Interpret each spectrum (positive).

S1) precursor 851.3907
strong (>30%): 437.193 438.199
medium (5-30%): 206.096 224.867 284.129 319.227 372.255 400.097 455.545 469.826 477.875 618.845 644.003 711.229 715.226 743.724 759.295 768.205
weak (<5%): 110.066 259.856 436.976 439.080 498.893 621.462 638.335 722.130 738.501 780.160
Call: Ion formula probably C48H60NaO12+. A better scan would help confirm this. tR 8.0 min.

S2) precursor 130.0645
strong (>30%): 130.064 [C9H8N+ (precursor)]
medium (5-30%): 103.054 [C8H7+ (HCN lost)]
weak (<5%): 102.040 104.056 117.054 121.084 128.047
Call: The ion is C9H8N+. A better scan would help confirm this. tR 5.1 min.

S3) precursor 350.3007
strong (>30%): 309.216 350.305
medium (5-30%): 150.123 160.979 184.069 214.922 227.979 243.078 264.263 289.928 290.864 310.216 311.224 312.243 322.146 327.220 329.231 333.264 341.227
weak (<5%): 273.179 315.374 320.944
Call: Ion formula probably C20H41NNaO2+. Another ion of the same compound would help confirm this. Some main peaks are unassigned, so the spectrum may be mixed. tR 12.0 min.

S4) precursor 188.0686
strong (>30%): 115.053 170.059 [C9H9NNaO+ (H2O lost)]
medium (5-30%): 100.927 106.901 116.058 123.116 128.047 [C7H7NNa+ (C2H4O2 lost)] 128.983 130.066 [C9H8N+ (H3NaO2 lost)] 140.047 [C8H7NNa+ (CH4O2 lost)] 141.059 141.831 142.065 143.066 144.042 145.104 145.963 146.059 147.929 149.117 158.925 161.054 163.908 165.956 167.974 170.998 171.062 188.067 [C9H11NNaO2+ (precursor)]
Call: Ion formula probably C9H11NNaO2+. Another ion of the same compound would help confirm this. tR 5.0 min.

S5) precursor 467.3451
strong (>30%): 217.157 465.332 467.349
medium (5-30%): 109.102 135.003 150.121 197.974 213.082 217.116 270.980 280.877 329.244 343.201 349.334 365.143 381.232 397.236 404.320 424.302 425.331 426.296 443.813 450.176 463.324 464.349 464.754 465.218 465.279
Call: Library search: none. No formula scored well. Losses from the precursor: C2H2O to 425.331. By mass alone: 109.102 C8H13+. tR 13.1 min.

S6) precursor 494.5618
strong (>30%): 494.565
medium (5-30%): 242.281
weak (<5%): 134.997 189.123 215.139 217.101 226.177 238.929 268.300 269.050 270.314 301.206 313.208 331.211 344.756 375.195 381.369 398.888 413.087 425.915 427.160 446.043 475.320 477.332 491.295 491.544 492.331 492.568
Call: Ion formula probably C34H72N+. A better scan would help confirm this. tR 12.4 min.

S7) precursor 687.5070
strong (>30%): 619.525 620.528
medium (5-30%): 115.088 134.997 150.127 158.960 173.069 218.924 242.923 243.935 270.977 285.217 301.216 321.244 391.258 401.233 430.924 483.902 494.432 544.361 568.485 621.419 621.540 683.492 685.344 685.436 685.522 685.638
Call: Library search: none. No formula scored well. By mass alone: 115.088 C5H11N2O+. tR 14.3 min.

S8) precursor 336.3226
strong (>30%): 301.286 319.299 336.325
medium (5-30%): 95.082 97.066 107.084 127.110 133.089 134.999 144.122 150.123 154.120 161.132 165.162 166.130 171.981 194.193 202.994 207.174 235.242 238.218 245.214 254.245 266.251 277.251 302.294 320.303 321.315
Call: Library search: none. No formula scored well. Losses from the precursor: H2O + NH3 to 301.286. tR 12.7 min.

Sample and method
Organism: Actinomyces meyeri
Instrument: maXis
Sample metadata: material: biofilm extract
Dataset: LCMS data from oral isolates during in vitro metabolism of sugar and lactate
Keywords: oral bacteria
